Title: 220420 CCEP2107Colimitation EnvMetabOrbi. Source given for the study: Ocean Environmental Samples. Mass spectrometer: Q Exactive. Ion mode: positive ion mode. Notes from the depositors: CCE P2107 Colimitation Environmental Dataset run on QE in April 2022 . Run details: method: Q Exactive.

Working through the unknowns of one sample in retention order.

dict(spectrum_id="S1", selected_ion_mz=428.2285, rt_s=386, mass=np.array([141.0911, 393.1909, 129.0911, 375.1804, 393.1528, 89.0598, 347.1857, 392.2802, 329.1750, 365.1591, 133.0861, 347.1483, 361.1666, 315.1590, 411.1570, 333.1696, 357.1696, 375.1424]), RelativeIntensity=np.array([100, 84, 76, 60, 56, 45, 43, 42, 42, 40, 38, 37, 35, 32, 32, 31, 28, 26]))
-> Tentative composition C21H34NO8+. Confidence 0.87.
Assigned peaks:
- 393.1909 C21H29O7+ (loss of H2O + NH3)
- 375.1804 C21H27O6+ (loss of 2 H2O + NH3)
- 365.1591 C19H25O7+ (loss of C2H9NO)
- 357.1696 C21H25O5+ (loss of H9NO3)
- 347.1857 C20H27O5+ (loss of CH7NO3)
- 333.1696 C19H25O5+ (loss of C2H9NO3)
- 329.1750 C20H25O4+ (loss of CH9NO4)
- 315.1590 C19H23O4+ (loss of C2H11NO4)
- 141.0911 C8H13O2+
- 133.0861 C6H13O3+
- 129.0911 C7H13O2+
- 89.0598 C4H9O2+

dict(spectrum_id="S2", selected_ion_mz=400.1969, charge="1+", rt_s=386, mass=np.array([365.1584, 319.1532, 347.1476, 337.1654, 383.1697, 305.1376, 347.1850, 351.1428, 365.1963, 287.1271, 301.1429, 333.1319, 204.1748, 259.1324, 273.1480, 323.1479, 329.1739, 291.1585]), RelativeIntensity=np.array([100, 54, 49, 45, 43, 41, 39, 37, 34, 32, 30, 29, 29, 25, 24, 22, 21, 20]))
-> Composition C19H30NO8+; not identified further. Confidence 1.00.
Assigned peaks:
- 383.1697 C19H27O8+ (loss of NH3)
- 337.1654 C18H25O6+ (loss of CH5NO2)
- 301.1429 C18H21O4+ (loss of CH9NO4)
- 291.1585 C17H23O4+ (loss of C2H7NO4)
- 287.1271 C17H19O4+ (loss of C2H11NO4)
- 273.1480 C17H21O3+ (loss of C2H9NO5)
- 259.1324 C16H19O3+ (loss of C3H11NO5)
- 204.1748 C14H22N+ (loss of C5H8O8)

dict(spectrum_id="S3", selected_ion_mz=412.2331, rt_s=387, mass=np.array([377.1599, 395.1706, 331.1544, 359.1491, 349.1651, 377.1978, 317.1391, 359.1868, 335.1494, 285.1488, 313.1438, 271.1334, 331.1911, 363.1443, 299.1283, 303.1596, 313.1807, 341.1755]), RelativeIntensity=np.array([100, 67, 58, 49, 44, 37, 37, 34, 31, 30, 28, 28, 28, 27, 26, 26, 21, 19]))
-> Likely formula C21H30O7 ([M+NH4]+, ion C21H34NO7+). Confidence 0.71.
Assigned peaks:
- 349.1651 C19H25O6+ (loss of C2H9NO)
- 341.1755 C21H25O4+ (loss of H9NO3)
- 335.1494 C18H23O6+ (loss of C3H11NO)
- 331.1911 C20H27O4+ (loss of CH7NO3)
- 331.1544 C19H23O5+ (loss of C2H11NO2)
- 317.1391 C18H21O5+ (loss of C3H13NO2)
- 313.1807 C20H25O3+ (loss of CH9NO4)
- 313.1438 C19H21O4+ (loss of C2H13NO3)
- 303.1596 C18H23O4+ (loss of C3H11NO3)
- 299.1283 C18H19O4+ (loss of C3H15NO3)
- 285.1488 C18H21O3+ (loss of C3H13NO4)

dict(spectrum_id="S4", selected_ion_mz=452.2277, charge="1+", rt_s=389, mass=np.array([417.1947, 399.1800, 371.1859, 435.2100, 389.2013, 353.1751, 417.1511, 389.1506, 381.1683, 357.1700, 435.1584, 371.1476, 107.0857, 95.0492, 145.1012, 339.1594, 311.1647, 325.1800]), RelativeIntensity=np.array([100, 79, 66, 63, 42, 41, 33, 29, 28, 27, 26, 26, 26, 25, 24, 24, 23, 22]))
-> Likely formula C23H30O8 ([M+NH4]+, ion C23H34NO8+). Confidence 0.96.
Assigned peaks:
- 399.1800 C23H27O6+ (loss of 2 H2O + NH3)
- 371.1859 C22H27O5+ (loss of CH7NO3)
- 357.1700 C21H25O5+ (loss of C2H9NO3)
- 353.1751 C22H25O4+ (loss of CH9NO4)
- 339.1594 C21H23O4+ (loss of C2H11NO4)
- 325.1800 C21H25O3+ (loss of C2H9NO5)
- 311.1647 C20H23O3+ (loss of C3H11NO5)
- 145.1012 C11H13+
- 107.0857 C8H11+
- 95.0492 C6H7O+

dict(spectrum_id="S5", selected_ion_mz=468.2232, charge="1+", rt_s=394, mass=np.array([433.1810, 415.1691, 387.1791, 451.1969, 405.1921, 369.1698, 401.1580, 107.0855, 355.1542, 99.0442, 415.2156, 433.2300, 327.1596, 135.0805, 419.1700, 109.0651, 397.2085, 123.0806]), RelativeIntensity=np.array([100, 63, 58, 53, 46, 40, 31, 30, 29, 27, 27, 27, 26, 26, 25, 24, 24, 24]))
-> Likely formula C23H30O9 ([M+NH4]+, ion C23H34NO9+). Confidence 0.96.
Assigned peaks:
- 451.1969 C23H31O9+ (loss of NH3)
- 419.1700 C22H27O8+ (loss of CH7NO)
- 405.1921 C22H29O7+ (loss of CH5NO2)
- 369.1698 C22H25O5+ (loss of CH9NO4)
- 355.1542 C21H23O5+ (loss of C2H11NO4)
- 327.1596 C20H23O4+ (loss of C3H11NO5)
- 135.0805 C9H11O+
- 123.0806 C8H11O+
- 109.0651 C7H9O+
- 107.0855 C8H11+
- 99.0442 C5H7O2+

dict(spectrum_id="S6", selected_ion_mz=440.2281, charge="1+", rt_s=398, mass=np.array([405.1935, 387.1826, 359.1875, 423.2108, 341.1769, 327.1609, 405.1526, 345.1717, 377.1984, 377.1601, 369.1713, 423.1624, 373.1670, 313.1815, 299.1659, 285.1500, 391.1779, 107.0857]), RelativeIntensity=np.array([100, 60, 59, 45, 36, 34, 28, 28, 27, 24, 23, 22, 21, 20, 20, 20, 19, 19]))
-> Composition C22H34NO8+; not identified further. A better scan would help confirm this.

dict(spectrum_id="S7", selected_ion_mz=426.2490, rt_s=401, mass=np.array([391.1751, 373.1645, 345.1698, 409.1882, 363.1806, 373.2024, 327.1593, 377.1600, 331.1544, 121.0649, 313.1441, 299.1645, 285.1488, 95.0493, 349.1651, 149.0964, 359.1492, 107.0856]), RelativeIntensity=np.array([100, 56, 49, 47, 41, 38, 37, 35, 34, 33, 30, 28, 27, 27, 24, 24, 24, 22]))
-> Likely formula C22H32O7 ([M+NH4]+, ion C22H36NO7+). Confidence 0.90.
Assigned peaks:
- 373.2024 C22H29O5+ (loss of 2 H2O + NH3)
- 363.1806 C20H27O6+ (loss of C2H9NO)
- 349.1651 C19H25O6+ (loss of C3H11NO)
- 345.1698 C20H25O5+ (loss of C2H11NO2)
- 331.1544 C19H23O5+ (loss of C3H13NO2)
- 327.1593 C20H23O4+ (loss of C2H13NO3)
- 313.1441 C19H21O4+ (loss of C3H15NO3)
- 299.1645 C19H23O3+ (loss of C3H13NO4)
- 149.0964 C10H13O+
- 121.0649 C8H9O+
- 107.0856 C8H11+
- 95.0493 C6H7O+

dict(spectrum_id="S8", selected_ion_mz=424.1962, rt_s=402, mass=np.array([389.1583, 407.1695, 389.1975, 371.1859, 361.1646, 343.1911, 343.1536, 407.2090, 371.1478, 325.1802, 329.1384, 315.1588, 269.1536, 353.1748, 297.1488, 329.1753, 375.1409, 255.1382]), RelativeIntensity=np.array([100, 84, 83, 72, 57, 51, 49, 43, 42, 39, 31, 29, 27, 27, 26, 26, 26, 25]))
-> Likely formula C21H26O8 ([M+NH4]+, ion C21H30NO8+). Confidence 0.92.
Assigned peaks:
- 407.1695 C21H27O8+ (loss of NH3)
- 361.1646 C20H25O6+ (loss of CH5NO2)
- 343.1536 C20H23O5+ (loss of CH7NO3)
- 329.1753 C20H25O4+ (loss of CH5NO4)
- 329.1384 C19H21O5+ (loss of C2H9NO3)
- 315.1588 C19H23O4+ (loss of C2H7NO4)
- 297.1488 C19H21O3+ (loss of C2H9NO5)
- 269.1536 C18H21O2+ (loss of C3H9NO6)
- 255.1382 C17H19O2+ (loss of C4H11NO6)

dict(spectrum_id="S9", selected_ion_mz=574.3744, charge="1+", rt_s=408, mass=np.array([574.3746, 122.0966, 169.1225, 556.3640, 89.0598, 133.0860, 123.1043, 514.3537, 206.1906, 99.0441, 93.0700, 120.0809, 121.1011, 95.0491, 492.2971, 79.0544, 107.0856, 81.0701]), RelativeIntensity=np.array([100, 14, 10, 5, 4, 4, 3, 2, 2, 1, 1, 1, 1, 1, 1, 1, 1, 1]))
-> Tentative composition C33H52NO7+. A better scan would help confirm this. Confidence 0.76.
Assigned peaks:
- 574.3746 C33H52NO7+ precursor
- 556.3640 C33H50NO6+ (loss of H2O)
- 514.3537 C31H48NO5+ (loss of C2H4O2)
- 492.2971 C27H42NO7+ (loss of C6H10)
- 206.1906 C14H24N+
- 169.1225 C10H17O2+
- 122.0966 C8H12N+
- 121.1011 C9H13+
- 120.0809 C8H10N+
- 107.0856 C8H11+
- 99.0441 C5H7O2+
- 95.0491 C6H7O+
- 93.0700 C7H9+
- 81.0701 C6H9+
- 79.0544 C6H7+

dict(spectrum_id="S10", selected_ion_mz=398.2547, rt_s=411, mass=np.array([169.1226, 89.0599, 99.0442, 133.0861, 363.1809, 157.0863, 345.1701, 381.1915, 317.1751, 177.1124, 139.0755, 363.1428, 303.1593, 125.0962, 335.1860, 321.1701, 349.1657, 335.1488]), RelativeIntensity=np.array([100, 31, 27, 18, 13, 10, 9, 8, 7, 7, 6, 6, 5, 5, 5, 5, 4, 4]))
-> Low-mass fragments fit 169.1226 C10H17O2+, 157.0863 C8H13O3+, 139.0755 C8H11O2+, 133.0861 C6H13O3+, 125.0962 C8H13O+, 99.0442 C5H7O2+, 89.0599 C4H9O2+. Commonly read as 133.0861 (polyethylene glycol unit), 89.0599 (polyethylene glycol unit), though other structures fit. Tentative formulas, best first: C21H36NO6+, score 0.25. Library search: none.

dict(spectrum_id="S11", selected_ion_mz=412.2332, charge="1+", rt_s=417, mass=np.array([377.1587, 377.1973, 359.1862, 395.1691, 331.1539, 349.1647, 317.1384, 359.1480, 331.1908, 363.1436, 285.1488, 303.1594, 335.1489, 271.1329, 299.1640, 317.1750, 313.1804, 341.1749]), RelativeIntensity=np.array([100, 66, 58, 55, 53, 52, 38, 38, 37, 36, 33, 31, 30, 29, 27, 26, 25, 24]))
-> Likely formula C21H30O7 ([M+NH4]+, ion C21H34NO7+). Confidence 0.97.
Assigned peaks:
- 377.1973 C21H29O6+ (loss of H2O + NH3)
- 359.1862 C21H27O5+ (loss of 2 H2O + NH3)
- 349.1647 C19H25O6+ (loss of C2H9NO)
- 341.1749 C21H25O4+ (loss of H9NO3)
- 335.1489 C18H23O6+ (loss of C3H11NO)
- 331.1908 C20H27O4+ (loss of CH7NO3)
- 331.1539 C19H23O5+ (loss of C2H11NO2)
- 317.1750 C19H25O4+ (loss of C2H9NO3)
- 317.1384 C18H21O5+ (loss of C3H13NO2)
- 313.1804 C20H25O3+ (loss of CH9NO4)
- 303.1594 C18H23O4+ (loss of C3H11NO3)
- 299.1640 C19H23O3+ (loss of C2H11NO4)
- 285.1488 C18H21O3+ (loss of C3H13NO4)

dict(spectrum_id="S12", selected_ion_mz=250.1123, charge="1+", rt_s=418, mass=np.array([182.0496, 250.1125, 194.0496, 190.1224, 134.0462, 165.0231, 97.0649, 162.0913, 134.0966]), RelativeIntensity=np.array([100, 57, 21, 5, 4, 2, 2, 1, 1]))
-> Likely N-(3-methylbut-2-enyl)-2-methylsulfanyl-7H-purin-6-amine, CSc1nc(NCC=C(C)C)c2[nH]cnc2n1 (C11H15N5S, [M+H]+). Class: Imidazopyrimidines. Confidence 0.76.
Chance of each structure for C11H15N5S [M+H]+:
- N-(3-methylbut-2-enyl)-2-methylsulfanyl-7H-purin-6-amine, CSc1nc(NCC=C(C)C)c2[nH]cnc2n1, p=76%
- not listed, p=24%
Assigned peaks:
- 250.1125 C11H16N5S+ precursor
- 194.0496 C7H8N5S+ (loss of C4H8)
- 182.0496 C6H8N5S+ (loss of C5H8)

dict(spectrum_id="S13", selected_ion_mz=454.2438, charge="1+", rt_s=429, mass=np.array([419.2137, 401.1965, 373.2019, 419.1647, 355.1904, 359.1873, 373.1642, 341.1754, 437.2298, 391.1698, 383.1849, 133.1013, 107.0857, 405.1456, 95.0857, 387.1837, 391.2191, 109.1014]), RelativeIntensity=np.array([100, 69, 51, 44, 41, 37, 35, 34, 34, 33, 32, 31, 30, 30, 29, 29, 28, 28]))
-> Likely formula C23H32O8 ([M+NH4]+, ion C23H36NO8+). Confidence 0.95.
Assigned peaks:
- 401.1965 C23H29O6+ (loss of 2 H2O + NH3)
- 383.1849 C23H27O5+ (loss of H9NO3)
- 373.2019 C22H29O5+ (loss of CH7NO3)
- 373.1642 C21H25O6+ (loss of C2H11NO2)
- 355.1904 C22H27O4+ (loss of CH9NO4)
- 341.1754 C21H25O4+ (loss of C2H11NO4)
- 133.1013 C10H13+
- 109.1014 C8H13+
- 107.0857 C8H11+
- 95.0857 C7H11+

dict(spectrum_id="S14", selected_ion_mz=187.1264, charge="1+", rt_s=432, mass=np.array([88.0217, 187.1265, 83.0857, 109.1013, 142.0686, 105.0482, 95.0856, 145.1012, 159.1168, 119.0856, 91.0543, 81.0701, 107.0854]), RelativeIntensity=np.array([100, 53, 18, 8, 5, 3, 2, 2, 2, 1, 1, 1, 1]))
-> Likely 3-cyclohexyl-1,1-dimethylthiourea, CN(C)C(=S)NC1CCCCC1 (C9H18N2S, [M+H]+). Confidence 0.75.
Chance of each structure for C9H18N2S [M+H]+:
- 3-cyclohexyl-1,1-dimethylthiourea, CN(C)C(=S)NC1CCCCC1, p=75%
- not listed, p=25%
Assigned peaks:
- 187.1265 C9H19N2S+ precursor
- 142.0686 C7H12NS+ (loss of C2H7N)
- 109.1013 C8H13+ (loss of CH6N2S)
- 88.0217 C3H6NS+ (loss of C6H13N)
- 83.0857 C6H11+ (loss of C3H8N2S)

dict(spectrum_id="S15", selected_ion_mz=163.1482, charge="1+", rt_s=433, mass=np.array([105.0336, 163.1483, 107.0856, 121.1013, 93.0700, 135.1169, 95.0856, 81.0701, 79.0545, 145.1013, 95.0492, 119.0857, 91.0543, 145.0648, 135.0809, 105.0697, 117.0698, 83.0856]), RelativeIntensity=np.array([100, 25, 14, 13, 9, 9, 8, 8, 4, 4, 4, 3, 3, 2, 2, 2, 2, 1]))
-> Tentative composition C12H19+. Some main peaks are unassigned, so the spectrum may be mixed.
